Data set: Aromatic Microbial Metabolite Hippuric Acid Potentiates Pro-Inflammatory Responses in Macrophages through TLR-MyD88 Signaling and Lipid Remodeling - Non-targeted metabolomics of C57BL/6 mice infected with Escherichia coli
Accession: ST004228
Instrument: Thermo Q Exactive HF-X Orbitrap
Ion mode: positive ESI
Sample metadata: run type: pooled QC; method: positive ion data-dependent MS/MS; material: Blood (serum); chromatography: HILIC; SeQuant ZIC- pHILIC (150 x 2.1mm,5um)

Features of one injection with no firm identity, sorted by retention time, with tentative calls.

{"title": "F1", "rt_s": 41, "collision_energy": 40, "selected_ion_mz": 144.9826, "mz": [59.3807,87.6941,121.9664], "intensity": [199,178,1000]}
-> Reads as inorganic or metal-containing ion. This scan alone may not settle the call. Confidence 0.78.

{"title": "F2", "rt_s": 41, "collision_energy": 40, "selected_ion_mz": 210.1971, "mz": [70.0654,72.0810,88.0759,97.0762,106.0866,123.0113,139.1234,167.1548,182.1185,210.1979], "intensity": [154,199,162,146,217,155,1000,194,281,154], "assignment": ["C4H8N+","C4H10N+","","C5H9N2+","","","C8H15N2+","C10H19N2+","","precursor"]}
-> Best ion formula, uncertain: C12H24N3+. Confidence 0.51.

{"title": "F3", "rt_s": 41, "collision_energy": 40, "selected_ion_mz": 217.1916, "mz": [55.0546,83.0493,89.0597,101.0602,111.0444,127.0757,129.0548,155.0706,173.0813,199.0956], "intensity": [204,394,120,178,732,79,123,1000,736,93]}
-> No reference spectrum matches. No confident formula. Small ions: 101.0602 C5H9O2+, 89.0597 C4H9O2+, 55.0546 C4H7+. The spectrum may be mixed.

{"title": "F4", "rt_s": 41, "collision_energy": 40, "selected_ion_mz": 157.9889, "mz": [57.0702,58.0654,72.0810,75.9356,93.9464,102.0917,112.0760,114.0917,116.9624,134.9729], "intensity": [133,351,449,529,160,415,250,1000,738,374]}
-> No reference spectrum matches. No confident formula. The spectrum may be mixed.

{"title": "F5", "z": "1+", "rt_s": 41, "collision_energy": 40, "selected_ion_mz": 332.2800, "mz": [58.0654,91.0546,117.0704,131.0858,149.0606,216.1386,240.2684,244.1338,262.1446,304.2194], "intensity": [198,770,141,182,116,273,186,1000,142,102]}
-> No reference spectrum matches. No confident formula. Small ions: 131.0858 C10H11+, 117.0704 C9H9+, 91.0546 C7H7+, 58.0654 C3H8N+. The spectrum may be mixed.

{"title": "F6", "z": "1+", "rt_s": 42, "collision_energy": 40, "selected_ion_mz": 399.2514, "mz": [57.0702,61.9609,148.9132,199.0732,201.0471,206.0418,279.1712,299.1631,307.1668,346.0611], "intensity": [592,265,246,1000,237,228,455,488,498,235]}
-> [M+H]+ of C18H39O7P; a weak lead is Tri(butoxyethyl)phosphate, CCCCOCCOP(=O)(OCCOCCCC)OCCOCCCC or something close to it.

{"title": "F7", "rt_s": 42, "collision_energy": 40, "selected_ion_mz": 155.1071, "mz": [55.0547,67.0545,81.0702,83.0494,95.0856,109.1017,111.0442,113.0602,114.0918,155.1068], "intensity": [279,1000,272,355,229,554,276,214,411,190], "assignment": ["C4H7+","C5H7+","C6H9+","C5H7O+","C7H11+","C8H13+","C6H7O2+","C6H9O2+","","precursor"]}
-> Likely formula C9H14O2 ([M+H]+, ion C9H15O2+). Confidence 0.89. The spectrum may be mixed.

{"title": "F8", "z": "1+", "rt_s": 42, "collision_energy": 40, "selected_ion_mz": 135.1019, "mz": [63.3587,73.0651], "intensity": [223,1000], "assignment": ["","C4H9O+"]}
-> Likely formula C6H14O3 ([M+H]+, ion C6H15O3+). Likely class: Organooxygen compounds. This scan alone may not settle the call. Confidence 0.74.
Structure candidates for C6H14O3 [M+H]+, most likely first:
  2-(2-Ethoxyethoxy)ethanol, CCOCCOCCO (37%)
  none of these (63%)
